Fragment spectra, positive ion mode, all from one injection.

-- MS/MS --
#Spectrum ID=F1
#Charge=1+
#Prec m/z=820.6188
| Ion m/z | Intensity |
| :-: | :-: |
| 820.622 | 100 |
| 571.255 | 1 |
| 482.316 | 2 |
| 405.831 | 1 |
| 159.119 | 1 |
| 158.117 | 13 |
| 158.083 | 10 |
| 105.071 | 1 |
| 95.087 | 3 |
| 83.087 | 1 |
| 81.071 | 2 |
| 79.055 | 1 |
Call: Best ion formula, uncertain: C48H87NO7P+. A better scan would help confirm this. Confidence 0.76. Eluted at 392 s.
Peak assignments: 79.055 = C6H7+; 81.071 = C6H9+; 83.087 = C6H11+; 105.071 = C8H9+; 158.117 = C8H16NO2+; 482.316 = C27H47O5P+•; 820.622 = precursor

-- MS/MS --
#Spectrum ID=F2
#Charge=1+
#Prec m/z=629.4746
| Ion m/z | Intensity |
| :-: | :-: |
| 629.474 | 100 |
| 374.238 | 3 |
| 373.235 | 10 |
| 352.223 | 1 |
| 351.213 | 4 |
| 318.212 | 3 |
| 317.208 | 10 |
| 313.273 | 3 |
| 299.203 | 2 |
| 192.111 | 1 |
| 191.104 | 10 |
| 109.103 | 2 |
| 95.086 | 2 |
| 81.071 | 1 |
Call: Best ion formula, uncertain: C37H66NaO6+. Eluted at 393 s.
Peak assignments: 95.086 = C7H11+; 191.104 = C10H16NaO2+; 317.208 = C18H30NaO3+; 373.235 = C21H34NaO4+; 629.474 = precursor

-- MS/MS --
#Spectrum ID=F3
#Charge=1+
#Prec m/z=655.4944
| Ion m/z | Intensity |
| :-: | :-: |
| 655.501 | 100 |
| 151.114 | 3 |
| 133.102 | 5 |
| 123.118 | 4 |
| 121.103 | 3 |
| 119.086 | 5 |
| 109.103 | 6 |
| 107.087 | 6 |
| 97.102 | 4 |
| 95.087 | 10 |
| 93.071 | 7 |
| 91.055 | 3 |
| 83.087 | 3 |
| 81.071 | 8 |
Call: Small ions: 133.102 C10H13+, 119.086 C9H11+. Eluted at 392 s.

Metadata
Species: Zea mays
Instrument: Q-Exactive
Run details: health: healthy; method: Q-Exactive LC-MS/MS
Data set: 3D-Maize I
Repository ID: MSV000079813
